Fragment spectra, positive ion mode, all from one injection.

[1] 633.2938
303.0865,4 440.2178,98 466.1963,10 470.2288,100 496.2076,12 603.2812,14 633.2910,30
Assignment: Likely formula C33H44O12 ([M+H]+, ion C33H45O12+). A better scan would help confirm this. Confidence 0.76. It comes off at 330 s.
Peak formulas, by exact mass: 303.0865 C16H15O6+ | 440.2178 C26H32O6+• | 470.2288 C27H34O7+• | 496.2076 C28H32O8+• | 603.2812 C32H43O11+ (CH2O lost) | 633.2910 precursor

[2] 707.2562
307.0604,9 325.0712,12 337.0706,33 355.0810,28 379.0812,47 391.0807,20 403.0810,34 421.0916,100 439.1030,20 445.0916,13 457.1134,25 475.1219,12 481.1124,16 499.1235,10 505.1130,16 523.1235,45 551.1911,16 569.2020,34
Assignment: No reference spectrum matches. Formula candidates: C35H39N4O12+ (100% of fragment height). It comes off at 341 s.

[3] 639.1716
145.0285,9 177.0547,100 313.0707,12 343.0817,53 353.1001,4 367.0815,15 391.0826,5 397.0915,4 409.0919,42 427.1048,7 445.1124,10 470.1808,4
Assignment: Tentatively Isoscoparin 2''-O-ferulate, COc1cc(C=CC(=O)OC2C(c3c(O)cc4oc(-c5ccc(O)c(OC)c5)cc(=O)c4c3O)OC(CO)C(O)C2O)ccc1O or a related isomer (C32H30O14, [M+H]+). Confidence 0.52. It comes off at 338 s.
Peak formulas, by exact mass: 145.0285 C9H5O2+ | 177.0547 C10H9O3+ | 313.0707 C17H13O6+ | 343.0817 C18H15O7+ | 367.0815 C20H15O7+ | 391.0826 C22H15O7+ | 397.0915 C21H17O8+ | 409.0919 C22H17O8+ | 427.1048 C22H19O9+ | 445.1124 C22H21O10+
Structure candidates for C32H30O14 [M+H]+, most likely first: Isoscoparin 2''-O-ferulate, COc1cc(C=CC(=O)OC2C(c3c(O)cc4oc(-c5ccc(O)c(OC)c5)cc(=O)c4c3O)OC(CO)C(O)C2O)ccc1O 10% | COc1cc(C=CC(=O)OCC2OC(c3c(O)cc4oc(-c5ccc(O)c(OC)c5)cc(=O)c4c3O)C(O)C(O)C2O)ccc1O (in silico) 3% | something else 87%

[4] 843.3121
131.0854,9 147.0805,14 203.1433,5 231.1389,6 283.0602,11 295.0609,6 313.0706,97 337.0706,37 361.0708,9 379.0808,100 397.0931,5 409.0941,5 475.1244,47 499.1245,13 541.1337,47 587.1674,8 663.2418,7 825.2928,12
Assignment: Best ion formula, uncertain: C41H48N4NaO14+. Another ion of the same compound would help confirm this. Confidence 0.65. It comes off at 330 s.
Peak formulas, by exact mass: 131.0854 C10H11+ | 147.0805 C10H11O+ | 203.1433 C14H19O+ | 231.1389 C15H19O2+ | 825.2928 C41H46N4NaO13+ (H2O lost)

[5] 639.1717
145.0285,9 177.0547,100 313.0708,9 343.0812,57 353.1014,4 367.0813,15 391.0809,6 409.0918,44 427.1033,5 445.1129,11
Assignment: Tentatively Isoscoparin 2''-O-ferulate, COc1cc(C=CC(=O)OC2C(c3c(O)cc4oc(-c5ccc(O)c(OC)c5)cc(=O)c4c3O)OC(CO)C(O)C2O)ccc1O or a related isomer (C32H30O14, [M+H]+). Confidence 0.52. It comes off at 337 s.
Peak formulas, by exact mass: 145.0285 C9H5O2+ | 177.0547 C10H9O3+ | 313.0708 C17H13O6+ | 343.0812 C18H15O7+ | 353.1014 C20H17O6+ | 367.0813 C20H15O7+ | 391.0809 C22H15O7+ | 409.0918 C22H17O8+ | 427.1033 C22H19O9+ | 445.1129 C22H21O10+
Structure candidates for C32H30O14 [M+H]+, most likely first: Isoscoparin 2''-O-ferulate, COc1cc(C=CC(=O)OC2C(c3c(O)cc4oc(-c5ccc(O)c(OC)c5)cc(=O)c4c3O)OC(CO)C(O)C2O)ccc1O 10% | COc1cc(C=CC(=O)OCC2OC(c3c(O)cc4oc(-c5ccc(O)c(OC)c5)cc(=O)c4c3O)C(O)C(O)C2O)ccc1O (in silico) 3% | something else 87%

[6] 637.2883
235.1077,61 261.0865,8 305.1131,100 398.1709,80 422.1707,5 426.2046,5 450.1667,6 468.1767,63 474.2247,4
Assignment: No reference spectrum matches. Formula candidates: C33H41N4O9+ (98% of fragment height). It comes off at 333 s.

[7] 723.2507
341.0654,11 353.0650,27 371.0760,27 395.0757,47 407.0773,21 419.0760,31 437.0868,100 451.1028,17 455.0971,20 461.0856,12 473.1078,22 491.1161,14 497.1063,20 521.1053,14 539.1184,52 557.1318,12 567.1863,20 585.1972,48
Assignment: Best ion formula, uncertain: C34H43O17+. Another ion of the same compound would help confirm this. Much of the strong signal is not assigned to this ion. It comes off at 332 s.

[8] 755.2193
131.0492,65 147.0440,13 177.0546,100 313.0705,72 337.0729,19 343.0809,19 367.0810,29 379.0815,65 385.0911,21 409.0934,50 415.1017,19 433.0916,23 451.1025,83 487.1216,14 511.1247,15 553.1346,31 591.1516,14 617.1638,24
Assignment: Best ion formula, uncertain: C37H39O17+. Confidence 0.89. It comes off at 335 s.
Peak formulas, by exact mass: 131.0492 C9H7O+ | 147.0440 C9H7O2+ | 177.0546 C10H9O3+ | 313.0705 C17H13O6+ | 343.0809 C18H15O7+ | 367.0810 C20H15O7+ | 379.0815 C21H15O7+ | 385.0911 C20H17O8+ | 409.0934 C22H17O8+ | 415.1017 C21H19O9+ | 433.0916 C24H17O8+ | 451.1025 C24H19O9+ | 487.1216 C24H23O11+ | 511.1247 C26H23O11+ | 553.1346 C28H25O12+ | 591.1516 C31H27O12+ | 617.1638 C33H29O12+

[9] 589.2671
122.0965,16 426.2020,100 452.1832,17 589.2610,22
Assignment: Best ion formula, uncertain: C32H37N4O7+. Confidence 0.57. It comes off at 340 s.
Peak formulas, by exact mass: 122.0965 C8H12N+ | 426.2020 C23H28N3O5+ | 452.1832 C24H26N3O6+ | 589.2610 precursor

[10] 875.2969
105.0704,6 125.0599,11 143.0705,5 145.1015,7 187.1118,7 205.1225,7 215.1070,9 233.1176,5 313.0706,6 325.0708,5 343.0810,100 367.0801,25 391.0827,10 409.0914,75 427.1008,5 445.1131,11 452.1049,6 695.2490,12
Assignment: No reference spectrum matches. Formula: undetermined. Fragments with one fitting formula: 145.1015 C11H13+, 143.0705 C7H11O3+, 125.0599 C7H9O2+, 105.0704 C8H9+. It comes off at 340 s.

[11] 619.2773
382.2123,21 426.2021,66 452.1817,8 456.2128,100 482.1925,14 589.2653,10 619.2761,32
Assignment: Likely formula C33H38N4O8 ([M+H]+, ion C33H39N4O8+). A better scan would help confirm this. Confidence 0.72. It comes off at 340 s.
Peak formulas, by exact mass: 382.2123 C22H28N3O3+ | 426.2021 C23H28N3O5+ | 452.1817 C24H26N3O6+ | 456.2128 C24H30N3O6+ | 482.1925 C25H28N3O7+ | 589.2653 C32H37N4O7+ (CH2O lost) | 619.2761 precursor

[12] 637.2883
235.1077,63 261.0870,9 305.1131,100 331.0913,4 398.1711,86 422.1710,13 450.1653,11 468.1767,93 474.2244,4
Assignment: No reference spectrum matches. Formula candidates: C33H41N4O9+ (100% of fragment height). It comes off at 334 s.

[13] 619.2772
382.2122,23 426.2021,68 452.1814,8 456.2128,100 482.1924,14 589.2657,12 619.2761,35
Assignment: Likely formula C33H38N4O8 ([M+H]+, ion C33H39N4O8+). A better scan would help confirm this. Confidence 0.72. It comes off at 338 s.
Peak formulas, by exact mass: 382.2122 C22H28N3O3+ | 426.2021 C23H28N3O5+ | 452.1814 C24H26N3O6+ | 456.2128 C24H30N3O6+ | 482.1924 C25H28N3O7+ | 589.2657 C32H37N4O7+ (CH2O lost) | 619.2761 precursor

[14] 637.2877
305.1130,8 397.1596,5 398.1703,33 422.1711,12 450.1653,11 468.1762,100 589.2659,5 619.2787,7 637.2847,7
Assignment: Best ion formula, uncertain: C33H41N4O9+. Another ion of the same compound would help confirm this. Confidence 0.68. It comes off at 337 s.
Peak formulas, by exact mass: 305.1130 C15H17N2O5+ | 398.1703 C21H24N3O5+ | 422.1711 C23H24N3O5+ | 450.1653 C24H24N3O6+ | 468.1762 C24H26N3O7+ | 589.2659 C32H37N4O7+ (CH4O2 lost) | 619.2787 C33H39N4O8+ (H2O lost) | 637.2847 precursor

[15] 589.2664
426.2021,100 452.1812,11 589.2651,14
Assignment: Best ion formula, uncertain: C32H37N4O7+. Confidence 0.57. It comes off at 339 s.
Peak formulas, by exact mass: 426.2021 C23H28N3O5+ | 452.1812 C24H26N3O6+ | 589.2651 precursor

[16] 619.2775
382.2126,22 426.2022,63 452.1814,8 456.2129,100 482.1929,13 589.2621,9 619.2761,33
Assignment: Likely formula C33H38N4O8 ([M+H]+, ion C33H39N4O8+). A better scan would help confirm this. Confidence 0.72. It comes off at 341 s.
Peak formulas, by exact mass: 382.2126 C22H28N3O3+ | 426.2022 C23H28N3O5+ | 452.1814 C24H26N3O6+ | 456.2129 C24H30N3O6+ | 482.1929 C25H28N3O7+ | 619.2761 precursor

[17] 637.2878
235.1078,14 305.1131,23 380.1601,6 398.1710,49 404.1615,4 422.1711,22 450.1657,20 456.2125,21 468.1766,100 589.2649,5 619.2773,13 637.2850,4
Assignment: Best ion formula, uncertain: C30H46NaO13+. A better scan would help confirm this. Much of the strong signal is not assigned to this ion. It comes off at 331 s.

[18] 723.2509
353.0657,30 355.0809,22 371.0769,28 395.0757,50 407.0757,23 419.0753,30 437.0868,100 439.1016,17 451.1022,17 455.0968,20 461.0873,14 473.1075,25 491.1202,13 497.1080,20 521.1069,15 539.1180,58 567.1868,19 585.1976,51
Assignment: Best ion formula, uncertain: C34H43O17+. Another ion of the same compound would help confirm this. It comes off at 333 s.

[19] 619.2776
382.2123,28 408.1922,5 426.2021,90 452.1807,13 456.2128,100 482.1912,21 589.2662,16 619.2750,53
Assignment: Best ion formula, uncertain: C33H39N4O8+. A better scan would help confirm this. Confidence 0.72. It comes off at 333 s.
Peak formulas, by exact mass: 382.2123 C22H28N3O3+ | 408.1922 C23H26N3O4+ | 426.2021 C23H28N3O5+ | 452.1807 C24H26N3O6+ | 456.2128 C24H30N3O6+ | 482.1912 C25H28N3O7+ | 589.2662 C32H37N4O7+ (CH2O lost) | 619.2750 precursor

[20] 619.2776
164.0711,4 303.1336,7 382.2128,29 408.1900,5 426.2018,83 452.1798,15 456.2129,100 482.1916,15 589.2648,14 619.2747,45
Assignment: Best ion formula, uncertain: C33H39N4O8+. A better scan would help confirm this. Confidence 0.73. It comes off at 332 s.
Peak formulas, by exact mass: 164.0711 C9H10NO2+ | 303.1336 C16H19N2O4+ | 382.2128 C22H28N3O3+ | 426.2018 C23H28N3O5+ | 452.1798 C24H26N3O6+ | 456.2129 C24H30N3O6+ | 482.1916 C25H28N3O7+ | 589.2648 C32H37N4O7+ (CH2O lost) | 619.2747 precursor

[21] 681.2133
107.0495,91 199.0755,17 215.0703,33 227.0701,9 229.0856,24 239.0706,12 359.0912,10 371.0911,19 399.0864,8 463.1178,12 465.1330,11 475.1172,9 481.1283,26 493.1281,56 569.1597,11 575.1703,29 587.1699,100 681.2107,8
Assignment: Tentatively Carasiphenol C, Oc1ccc(C2Oc3cc(O)c4c(c3C2c2cc(O)cc(O)c2)C2C(c3ccc(O)cc3)c3c(O)cc(O)cc3C2C4c2ccc(O)cc2)cc1 or a related isomer (C42H32O9, [M+H]+). Confidence 0.51. It comes off at 336 s.
Peak formulas, by exact mass: 107.0495 C7H7O+ | 199.0755 C13H11O2+ | 215.0703 C13H11O3+ | 227.0701 C14H11O3+ | 229.0856 C14H13O3+ | 239.0706 C15H11O3+ | 359.0912 C22H15O5+ | 371.0911 C23H15O5+ | 399.0864 C24H15O6+ | 463.1178 C29H19O6+ | 465.1330 C29H21O6+ | 475.1172 C30H19O6+ | 481.1283 C29H21O7+ | 493.1281 C30H21O7+ | 569.1597 C36H25O7+ | 575.1703 C35H27O8+ | 587.1699 C36H27O8+ (C6H6O lost) | 681.2107 precursor

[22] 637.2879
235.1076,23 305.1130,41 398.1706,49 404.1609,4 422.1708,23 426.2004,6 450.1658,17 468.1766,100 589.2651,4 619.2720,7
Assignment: Best ion formula, uncertain: C30H46NaO13+. A better scan would help confirm this. Much of the strong signal is not assigned to this ion. It comes off at 332 s.

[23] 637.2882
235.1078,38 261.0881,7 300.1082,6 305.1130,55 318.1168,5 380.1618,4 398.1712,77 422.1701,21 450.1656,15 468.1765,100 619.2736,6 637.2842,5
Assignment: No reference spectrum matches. Formula candidates: C33H41N4O9+ (98% of fragment height). It comes off at 336 s.

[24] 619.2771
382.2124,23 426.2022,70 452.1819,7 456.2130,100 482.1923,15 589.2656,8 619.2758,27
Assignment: Likely formula C33H38N4O8 ([M+H]+, ion C33H39N4O8+). A better scan would help confirm this. Confidence 0.72. It comes off at 337 s.
Peak formulas, by exact mass: 382.2124 C22H28N3O3+ | 426.2022 C23H28N3O5+ | 452.1819 C24H26N3O6+ | 456.2130 C24H30N3O6+ | 482.1923 C25H28N3O7+ | 589.2656 C32H37N4O7+ (CH2O lost) | 619.2758 precursor

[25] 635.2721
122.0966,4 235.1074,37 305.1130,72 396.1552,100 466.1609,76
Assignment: Ion formula C30H44NaO13+; adduct and structure open. A better scan would help confirm this. It comes off at 338 s.

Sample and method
Species: Welwitschia mirabilis
Acquired on: Orbitrap Fusion
Setting: botanical garden, adult live plants
Material: leaf
Project: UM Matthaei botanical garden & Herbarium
